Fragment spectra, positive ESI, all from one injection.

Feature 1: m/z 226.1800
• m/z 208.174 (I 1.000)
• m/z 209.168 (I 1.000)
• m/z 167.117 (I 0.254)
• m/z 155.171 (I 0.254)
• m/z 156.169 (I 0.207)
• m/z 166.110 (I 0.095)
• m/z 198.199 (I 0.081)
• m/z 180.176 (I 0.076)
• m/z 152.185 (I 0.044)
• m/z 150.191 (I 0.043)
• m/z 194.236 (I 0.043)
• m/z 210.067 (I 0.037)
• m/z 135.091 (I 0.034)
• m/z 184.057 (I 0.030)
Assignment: Best ion formula, uncertain: C13H24NO2+. Some main peaks are unassigned, so the spectrum may be mixed. Elutes at 408 s.

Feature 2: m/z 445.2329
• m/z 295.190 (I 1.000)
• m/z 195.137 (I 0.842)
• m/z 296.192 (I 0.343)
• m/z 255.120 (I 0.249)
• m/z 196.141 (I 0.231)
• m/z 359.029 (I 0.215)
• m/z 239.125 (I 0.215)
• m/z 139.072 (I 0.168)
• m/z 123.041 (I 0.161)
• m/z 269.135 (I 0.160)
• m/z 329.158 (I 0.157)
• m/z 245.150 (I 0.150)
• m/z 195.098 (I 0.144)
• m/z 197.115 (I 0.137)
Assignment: Best ion formula, uncertain: C24H33N2O6+. This spectrum alone may not be enough to confirm it. Estimated probability 0.68. Elutes at 410 s.
Peaks: 139.072 C3H11N2O4+; 195.098 C6H15N2O5+; 195.137 C12H19O2+; 239.125 C8H19N2O6+; 245.150 C11H21N2O4+; 295.190 C17H27O4+
Structure candidates for C24H32N2O6 [M+H]+, most likely first: 0.30 JBIR-94, COc1cc(CCC(=O)NCCCCNC(=O)CCc2ccc(O)c(OC)c2)ccc1O; 0.70 other

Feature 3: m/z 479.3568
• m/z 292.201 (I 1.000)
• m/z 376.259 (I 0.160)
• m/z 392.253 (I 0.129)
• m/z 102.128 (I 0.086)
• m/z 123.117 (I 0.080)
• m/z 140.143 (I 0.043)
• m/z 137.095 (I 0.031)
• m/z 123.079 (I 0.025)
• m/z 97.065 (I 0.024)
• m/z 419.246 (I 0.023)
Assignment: Low-mass fragments fit 123.117 C9H15+, 102.128 C6H16N+. Elutes at 413 s.

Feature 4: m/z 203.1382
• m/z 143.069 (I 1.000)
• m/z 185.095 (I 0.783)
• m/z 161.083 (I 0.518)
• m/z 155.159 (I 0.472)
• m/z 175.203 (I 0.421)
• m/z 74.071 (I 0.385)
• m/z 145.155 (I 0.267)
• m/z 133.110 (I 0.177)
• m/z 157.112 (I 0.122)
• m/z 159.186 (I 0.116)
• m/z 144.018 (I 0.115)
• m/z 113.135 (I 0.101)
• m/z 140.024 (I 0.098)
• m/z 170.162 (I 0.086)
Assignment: Best ion formula, uncertain: C9H19N2O3+. Some main peaks are unassigned, so the spectrum may be mixed. Elutes at 415 s.

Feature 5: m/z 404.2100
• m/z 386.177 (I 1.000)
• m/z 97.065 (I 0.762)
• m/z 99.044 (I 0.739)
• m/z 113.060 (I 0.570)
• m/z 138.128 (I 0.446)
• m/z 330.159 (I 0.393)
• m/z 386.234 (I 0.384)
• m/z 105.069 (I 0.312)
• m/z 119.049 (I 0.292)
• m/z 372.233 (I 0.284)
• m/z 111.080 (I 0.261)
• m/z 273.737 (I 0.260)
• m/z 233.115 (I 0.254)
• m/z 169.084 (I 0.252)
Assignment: Best ion formula, uncertain: C22H31ClN3O2+. This scan alone may not settle the call. Estimated probability 0.73. Elutes at 415 s.
Peaks: 97.065 C6H9O+; 99.044 C5H7O2+; 105.069 C8H9+; 111.080 C7H11O+; 113.060 C6H9O2+; 119.049 C8H7O+; 138.128 C9H16N+; 330.159 C20H25ClNO+ (loss of C2H6N2O)

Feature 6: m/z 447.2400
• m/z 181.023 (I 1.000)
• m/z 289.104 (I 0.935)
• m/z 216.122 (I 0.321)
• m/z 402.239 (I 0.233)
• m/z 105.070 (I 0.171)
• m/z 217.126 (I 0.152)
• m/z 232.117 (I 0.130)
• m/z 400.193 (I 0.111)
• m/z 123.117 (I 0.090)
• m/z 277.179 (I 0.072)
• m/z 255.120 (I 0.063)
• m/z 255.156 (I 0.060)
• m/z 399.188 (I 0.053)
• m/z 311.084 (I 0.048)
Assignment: Low-mass fragments fit 123.117 C9H15+, 105.070 C8H9+. Elutes at 423 s.

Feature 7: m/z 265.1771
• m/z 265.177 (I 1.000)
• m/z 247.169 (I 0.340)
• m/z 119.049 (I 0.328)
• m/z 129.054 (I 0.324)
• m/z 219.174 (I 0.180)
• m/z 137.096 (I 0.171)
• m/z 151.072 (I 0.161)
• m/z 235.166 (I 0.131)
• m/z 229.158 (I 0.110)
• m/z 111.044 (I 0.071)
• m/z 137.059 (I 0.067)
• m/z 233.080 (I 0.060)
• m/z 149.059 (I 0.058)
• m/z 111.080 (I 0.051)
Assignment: Mass differences fit CH2O to 235.166. Elutes at 426 s.

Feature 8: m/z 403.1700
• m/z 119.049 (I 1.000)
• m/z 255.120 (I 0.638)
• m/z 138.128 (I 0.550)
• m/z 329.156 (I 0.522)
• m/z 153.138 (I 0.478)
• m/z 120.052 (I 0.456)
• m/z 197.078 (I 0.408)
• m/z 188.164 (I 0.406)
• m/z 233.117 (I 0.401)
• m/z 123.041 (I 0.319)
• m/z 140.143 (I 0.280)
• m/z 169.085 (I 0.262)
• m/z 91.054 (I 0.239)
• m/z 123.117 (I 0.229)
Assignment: Formula candidates: C17H27N2O9+, score 0.38. Low-mass fragments fit 140.143 C9H18N+, 138.128 C9H16N+, 123.117 C9H15+, 91.054 C7H7+. Elutes at 429 s.

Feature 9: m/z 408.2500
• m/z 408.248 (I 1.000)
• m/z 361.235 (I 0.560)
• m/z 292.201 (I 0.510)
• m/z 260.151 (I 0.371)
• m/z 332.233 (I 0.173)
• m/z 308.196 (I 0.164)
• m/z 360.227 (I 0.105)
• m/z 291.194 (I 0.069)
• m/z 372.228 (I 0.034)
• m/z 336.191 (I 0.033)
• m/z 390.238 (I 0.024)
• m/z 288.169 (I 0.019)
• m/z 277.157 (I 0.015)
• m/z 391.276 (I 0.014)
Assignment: Formula candidates: C19H39NO6P+, score 0.64; C21H34N3O5+, score 0.29. The first would be C19H38NO6P as [M+H]+. Assuming C19H39NO6P+: fragments: 390.238 C19H37NO5P+, 372.228 C19H35NO4P+, 360.227 C18H35NO4P+, 336.191 C15H31NO5P+, 332.233 C17H35NO3P+, 308.196 C14H31NO4P+, 292.201 C14H31NO3P+, 291.194 C18H27O3+. Elutes at 431 s.

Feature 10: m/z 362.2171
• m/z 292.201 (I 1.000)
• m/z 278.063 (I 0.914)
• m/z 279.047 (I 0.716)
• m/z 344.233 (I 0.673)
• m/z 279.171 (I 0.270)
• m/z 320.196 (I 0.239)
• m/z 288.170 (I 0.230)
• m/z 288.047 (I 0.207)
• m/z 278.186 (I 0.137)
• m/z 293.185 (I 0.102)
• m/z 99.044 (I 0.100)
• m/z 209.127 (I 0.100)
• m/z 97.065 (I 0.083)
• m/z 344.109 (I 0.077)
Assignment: Best ion formula, uncertain: C17H32NO7+. This spectrum alone may not be enough to confirm it. Elutes at 432 s.

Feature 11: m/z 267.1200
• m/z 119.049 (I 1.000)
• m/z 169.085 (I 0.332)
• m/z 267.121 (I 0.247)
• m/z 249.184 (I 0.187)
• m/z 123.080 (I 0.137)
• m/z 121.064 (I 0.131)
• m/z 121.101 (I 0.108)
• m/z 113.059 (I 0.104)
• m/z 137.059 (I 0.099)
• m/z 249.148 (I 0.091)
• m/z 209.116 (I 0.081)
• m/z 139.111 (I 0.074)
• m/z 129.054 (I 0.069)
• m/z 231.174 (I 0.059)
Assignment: Best ion formula, uncertain: C14H19O5+. This spectrum alone may not be enough to confirm it. Estimated probability 0.81. Elutes at 436 s.
Peaks: 113.059 C6H9O2+; 119.049 C8H7O+; 121.064 C8H9O+; 121.101 C9H13+; 123.080 C8H11O+; 129.054 C6H9O3+; 137.059 C8H9O2+; 139.111 C9H15O+; 169.085 C9H13O3+ (loss of C5H6O2); 209.116 C12H17O3+ (loss of C2H2O2); 267.121 C14H19O5+ precursor

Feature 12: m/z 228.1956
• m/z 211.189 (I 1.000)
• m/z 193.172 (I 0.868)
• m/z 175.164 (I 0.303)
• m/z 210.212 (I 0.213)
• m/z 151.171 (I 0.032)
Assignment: Ion formula C13H26NO2+; adduct and structure open. This scan alone may not settle the call. Some main peaks are unassigned, so the spectrum may be mixed. Elutes at 440 s.

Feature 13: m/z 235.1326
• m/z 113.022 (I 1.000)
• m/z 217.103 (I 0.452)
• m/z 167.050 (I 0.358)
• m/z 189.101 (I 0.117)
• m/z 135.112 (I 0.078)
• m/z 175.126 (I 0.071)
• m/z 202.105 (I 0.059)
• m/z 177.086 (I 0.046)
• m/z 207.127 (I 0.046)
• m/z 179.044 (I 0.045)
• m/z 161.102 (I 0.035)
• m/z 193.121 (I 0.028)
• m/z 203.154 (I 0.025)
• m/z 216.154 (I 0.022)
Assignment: Best ion formula, uncertain: C14H19O3+. Estimated probability 0.71. Elutes at 441 s.
Peaks: 113.022 C5H5O3+

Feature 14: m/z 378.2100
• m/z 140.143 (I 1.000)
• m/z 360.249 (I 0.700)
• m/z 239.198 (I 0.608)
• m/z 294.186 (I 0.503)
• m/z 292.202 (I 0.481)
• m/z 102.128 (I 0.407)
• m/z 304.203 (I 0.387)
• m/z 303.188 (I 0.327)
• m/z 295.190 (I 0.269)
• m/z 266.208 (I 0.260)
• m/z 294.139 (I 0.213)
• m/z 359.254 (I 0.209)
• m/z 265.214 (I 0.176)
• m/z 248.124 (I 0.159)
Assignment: Low-mass fragments fit 140.143 C9H18N+, 102.128 C6H16N+. Elutes at 441 s.

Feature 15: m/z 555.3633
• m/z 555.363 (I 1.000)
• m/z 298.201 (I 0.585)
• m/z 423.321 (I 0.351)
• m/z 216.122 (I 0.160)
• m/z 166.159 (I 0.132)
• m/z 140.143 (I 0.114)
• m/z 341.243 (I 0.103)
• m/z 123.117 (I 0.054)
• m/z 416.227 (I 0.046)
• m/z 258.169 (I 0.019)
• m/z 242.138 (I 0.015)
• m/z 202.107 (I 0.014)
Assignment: Formula candidates: C29H51N2O8+, score 0.19. Mass differences fit C5H8O4 to 423.321. Low-mass fragments fit 166.159 C11H20N+, 140.143 C9H18N+, 123.117 C9H15+. Elutes at 448 s.

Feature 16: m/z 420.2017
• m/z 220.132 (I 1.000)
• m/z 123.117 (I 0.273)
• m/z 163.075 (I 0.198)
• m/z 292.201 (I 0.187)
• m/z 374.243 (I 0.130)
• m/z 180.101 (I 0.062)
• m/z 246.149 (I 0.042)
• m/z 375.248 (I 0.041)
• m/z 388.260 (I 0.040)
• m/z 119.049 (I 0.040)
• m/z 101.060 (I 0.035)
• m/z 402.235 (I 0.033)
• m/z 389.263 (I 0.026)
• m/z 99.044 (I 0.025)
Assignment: Formula candidates: C22H30NO7+, score 0.31. Low-mass fragments fit 123.117 C9H15+. Elutes at 449 s.

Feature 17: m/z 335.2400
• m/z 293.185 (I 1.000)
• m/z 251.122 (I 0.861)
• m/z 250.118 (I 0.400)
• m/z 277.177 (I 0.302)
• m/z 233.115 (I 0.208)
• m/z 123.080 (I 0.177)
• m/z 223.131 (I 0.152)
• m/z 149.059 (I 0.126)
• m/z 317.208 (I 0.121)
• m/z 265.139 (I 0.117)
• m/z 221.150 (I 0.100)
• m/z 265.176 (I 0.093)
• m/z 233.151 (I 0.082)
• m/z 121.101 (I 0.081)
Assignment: Low-mass fragments fit 121.101 C9H13+. Elutes at 452 s.

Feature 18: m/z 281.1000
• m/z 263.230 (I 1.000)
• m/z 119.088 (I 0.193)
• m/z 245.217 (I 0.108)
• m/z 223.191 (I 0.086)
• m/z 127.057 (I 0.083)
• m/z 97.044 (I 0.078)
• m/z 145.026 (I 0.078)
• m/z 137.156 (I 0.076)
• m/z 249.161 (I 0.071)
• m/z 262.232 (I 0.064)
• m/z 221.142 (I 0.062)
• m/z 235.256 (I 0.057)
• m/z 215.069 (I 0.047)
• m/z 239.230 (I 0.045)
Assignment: Ion formula C14H17O6+; adduct and structure open. This scan alone may not settle the call. Some main peaks are unassigned, so the spectrum may be mixed. Elutes at 457 s.

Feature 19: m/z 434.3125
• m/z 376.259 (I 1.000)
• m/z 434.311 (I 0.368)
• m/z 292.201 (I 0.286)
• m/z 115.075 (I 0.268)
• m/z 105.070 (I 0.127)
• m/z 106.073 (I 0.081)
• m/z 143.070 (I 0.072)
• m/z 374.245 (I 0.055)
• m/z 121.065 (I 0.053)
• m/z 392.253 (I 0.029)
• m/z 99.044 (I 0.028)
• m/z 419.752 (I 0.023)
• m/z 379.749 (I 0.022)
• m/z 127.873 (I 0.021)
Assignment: Low-mass fragments fit 105.070 C8H9+. Elutes at 462 s.

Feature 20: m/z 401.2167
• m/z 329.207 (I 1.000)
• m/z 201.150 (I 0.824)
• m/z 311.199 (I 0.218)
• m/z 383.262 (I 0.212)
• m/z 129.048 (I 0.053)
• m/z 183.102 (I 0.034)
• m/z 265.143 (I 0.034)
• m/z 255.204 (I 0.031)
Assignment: Ion formula C20H33O8+; adduct and structure open. This scan alone may not settle the call. Some main peaks are unassigned, so the spectrum may be mixed. Elutes at 467 s.

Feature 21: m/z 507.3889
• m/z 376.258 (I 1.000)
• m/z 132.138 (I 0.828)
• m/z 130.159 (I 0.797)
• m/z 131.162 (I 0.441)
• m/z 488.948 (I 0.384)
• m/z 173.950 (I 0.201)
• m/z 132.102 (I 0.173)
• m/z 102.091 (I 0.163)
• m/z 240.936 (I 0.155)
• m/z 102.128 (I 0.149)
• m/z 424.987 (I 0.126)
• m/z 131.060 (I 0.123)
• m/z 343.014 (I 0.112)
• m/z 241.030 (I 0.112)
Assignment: Best ion formula, uncertain: C28H51N4O4+. This scan alone may not settle the call. Estimated probability 0.77. Elutes at 510 s.
Peaks: 102.091 C5H12NO+; 102.128 C6H16N+; 130.159 C8H20N+; 131.060 C8H7N2+; 132.102 C6H14NO2+; 132.138 C7H18NO+; 376.258 C21H34N3O3+

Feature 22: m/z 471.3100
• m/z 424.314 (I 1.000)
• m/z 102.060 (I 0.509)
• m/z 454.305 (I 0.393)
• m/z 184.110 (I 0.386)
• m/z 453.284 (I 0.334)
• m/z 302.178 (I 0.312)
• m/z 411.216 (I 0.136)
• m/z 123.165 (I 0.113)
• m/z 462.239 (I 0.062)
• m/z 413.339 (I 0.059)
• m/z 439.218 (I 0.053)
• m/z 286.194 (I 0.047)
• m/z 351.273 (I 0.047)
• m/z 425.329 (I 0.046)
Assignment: Best ion formula, uncertain: C24H43N2O7+. This scan alone may not settle the call. Some main peaks are unassigned, so the spectrum may be mixed. Elutes at 530 s.

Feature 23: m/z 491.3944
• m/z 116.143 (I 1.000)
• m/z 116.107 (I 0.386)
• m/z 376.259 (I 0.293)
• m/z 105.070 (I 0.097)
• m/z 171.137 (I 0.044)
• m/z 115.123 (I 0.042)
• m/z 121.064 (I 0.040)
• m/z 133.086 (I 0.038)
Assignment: Formula candidates: C28H51N4O3+, score 0.36. Low-mass fragments fit 116.143 C7H18N+, 105.070 C8H9+. Elutes at 535 s.

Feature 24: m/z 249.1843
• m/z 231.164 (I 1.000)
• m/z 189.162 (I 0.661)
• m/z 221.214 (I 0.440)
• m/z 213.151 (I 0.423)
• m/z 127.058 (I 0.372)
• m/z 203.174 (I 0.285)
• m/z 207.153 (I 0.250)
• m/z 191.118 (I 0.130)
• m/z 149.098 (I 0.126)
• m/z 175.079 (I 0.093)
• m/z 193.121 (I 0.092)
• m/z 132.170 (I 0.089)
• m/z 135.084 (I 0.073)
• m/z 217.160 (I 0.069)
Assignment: Best ion formula, uncertain: C16H25O2+. Some main peaks are unassigned, so the spectrum may be mixed. Elutes at 547 s.

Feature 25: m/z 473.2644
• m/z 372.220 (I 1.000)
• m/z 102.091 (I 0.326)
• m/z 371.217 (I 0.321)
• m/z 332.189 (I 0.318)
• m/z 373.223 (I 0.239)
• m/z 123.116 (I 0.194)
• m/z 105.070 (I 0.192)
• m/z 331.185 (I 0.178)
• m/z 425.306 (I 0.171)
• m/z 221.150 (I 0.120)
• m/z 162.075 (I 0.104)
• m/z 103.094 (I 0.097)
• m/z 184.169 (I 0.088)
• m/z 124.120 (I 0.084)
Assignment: Formula candidates: C26H37N2O6+, score 0.15. Low-mass fragments fit 123.116 C9H15+, 105.070 C8H9+. Elutes at 561 s.

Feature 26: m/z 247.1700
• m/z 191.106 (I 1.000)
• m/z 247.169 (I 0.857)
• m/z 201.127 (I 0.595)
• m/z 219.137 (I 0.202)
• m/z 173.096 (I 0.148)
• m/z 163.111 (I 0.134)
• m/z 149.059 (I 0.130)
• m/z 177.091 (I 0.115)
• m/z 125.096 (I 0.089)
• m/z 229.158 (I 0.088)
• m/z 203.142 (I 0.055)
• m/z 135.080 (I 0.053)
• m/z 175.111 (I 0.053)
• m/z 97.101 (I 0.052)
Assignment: Ion C16H23O2+, likely [M+H]+ of C16H22O2; structure open. Estimated probability 0.77. Elutes at 573 s.
Peaks: 97.101 C7H13+; 125.096 C8H13O+; 135.080 C9H11O+; 149.059 C9H9O2+ (loss of C7H14); 163.111 C11H15O+ (loss of C5H8O); 173.096 C12H13O+ (loss of C4H10O); 175.111 C12H15O+ (loss of C4H8O); 177.091 C11H13O2+ (loss of C5H10); 191.106 C12H15O2+ (loss of C4H8); 201.127 C14H17O+ (loss of C2H6O); 203.142 C14H19O+ (loss of C2H4O); 219.137 C14H19O2+ (loss of C2H4); 229.158 C16H21O+ (loss of H2O); 247.169 C16H23O2+ precursor

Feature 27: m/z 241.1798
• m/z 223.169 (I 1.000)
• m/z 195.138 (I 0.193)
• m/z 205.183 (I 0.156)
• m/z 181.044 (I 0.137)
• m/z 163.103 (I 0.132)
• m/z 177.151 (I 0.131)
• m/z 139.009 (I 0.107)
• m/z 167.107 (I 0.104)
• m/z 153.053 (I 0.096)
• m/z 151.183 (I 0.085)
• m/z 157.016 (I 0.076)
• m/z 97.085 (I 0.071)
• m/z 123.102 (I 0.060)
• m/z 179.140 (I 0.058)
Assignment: Best ion formula, uncertain: C14H25O3+. Estimated probability 0.84. Elutes at 582 s.
Peaks: 167.107 C10H15O2+ (loss of C4H10O); 195.138 C12H19O2+ (loss of C2H6O); 223.169 C14H23O2+ (loss of H2O)

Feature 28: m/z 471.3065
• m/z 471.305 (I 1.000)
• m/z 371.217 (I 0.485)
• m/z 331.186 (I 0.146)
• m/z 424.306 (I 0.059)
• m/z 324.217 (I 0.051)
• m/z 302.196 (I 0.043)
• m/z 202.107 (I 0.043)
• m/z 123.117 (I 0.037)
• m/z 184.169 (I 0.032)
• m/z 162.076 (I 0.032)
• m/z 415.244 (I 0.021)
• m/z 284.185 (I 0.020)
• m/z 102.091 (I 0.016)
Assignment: Best ion formula, uncertain: C24H43N2O7+. Estimated probability 0.78. Elutes at 591 s.
Peaks: 123.117 C9H15+; 162.076 C6H12NO4+; 184.169 C11H22NO+; 202.107 C9H16NO4+; 284.185 C15H26NO4+; 302.196 C15H28NO5+; 324.217 C18H30NO4+; 331.186 C15H27N2O6+; 371.217 C18H31N2O6+; 415.244 C20H35N2O7+ (loss of C4H8); 471.305 C24H43N2O7+ precursor

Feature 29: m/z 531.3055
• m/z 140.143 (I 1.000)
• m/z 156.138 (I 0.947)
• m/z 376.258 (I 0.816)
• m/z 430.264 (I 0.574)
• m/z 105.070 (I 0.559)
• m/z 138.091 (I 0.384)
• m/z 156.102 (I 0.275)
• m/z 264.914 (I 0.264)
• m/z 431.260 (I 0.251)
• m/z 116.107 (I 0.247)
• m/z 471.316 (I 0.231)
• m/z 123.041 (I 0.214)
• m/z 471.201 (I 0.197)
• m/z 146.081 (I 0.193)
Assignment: Low-mass fragments fit 156.102 C8H14NO2+, 146.081 C6H12NO3+, 140.143 C9H18N+, 105.070 C8H9+. Elutes at 593 s.

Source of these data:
Source: Homo sapiens
MS platform: LTQ Orbitrap Velos
Study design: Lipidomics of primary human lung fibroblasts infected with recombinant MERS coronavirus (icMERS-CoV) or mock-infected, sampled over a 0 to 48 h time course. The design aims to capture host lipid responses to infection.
Time: 36 h
Treatment: icMERS-CoV infection
Method: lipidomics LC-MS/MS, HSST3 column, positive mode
Material: primary lung fibroblasts
Dataset: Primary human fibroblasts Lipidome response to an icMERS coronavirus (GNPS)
